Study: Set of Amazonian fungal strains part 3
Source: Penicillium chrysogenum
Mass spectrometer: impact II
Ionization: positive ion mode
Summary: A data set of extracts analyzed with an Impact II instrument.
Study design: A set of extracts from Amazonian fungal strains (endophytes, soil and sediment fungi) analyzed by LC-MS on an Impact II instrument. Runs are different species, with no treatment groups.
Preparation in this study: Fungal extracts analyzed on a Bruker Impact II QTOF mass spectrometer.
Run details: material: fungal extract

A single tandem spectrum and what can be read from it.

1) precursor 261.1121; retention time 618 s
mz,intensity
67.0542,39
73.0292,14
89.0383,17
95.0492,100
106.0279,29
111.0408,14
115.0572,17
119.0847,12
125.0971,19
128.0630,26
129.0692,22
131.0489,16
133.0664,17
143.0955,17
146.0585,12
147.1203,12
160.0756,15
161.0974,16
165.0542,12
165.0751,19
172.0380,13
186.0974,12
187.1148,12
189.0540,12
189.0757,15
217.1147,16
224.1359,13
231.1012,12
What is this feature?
Best ion formula, uncertain: C15H17O4+. Confidence 0.86.
Fragment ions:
231.1012 = C14H15O3+ loss of CH2O
189.0540 = C11H9O3+ loss of C4H8O
165.0542 = C9H9O3+ loss of C6H8O
131.0489 = C9H7O+
129.0692 = C10H9+
128.0630 = C10H8+•
125.0971 = C8H13O+
119.0847 = C9H11+
95.0492 = C6H7O+
89.0383 = C7H5+
73.0292 = C3H5O2+
67.0542 = C5H7+
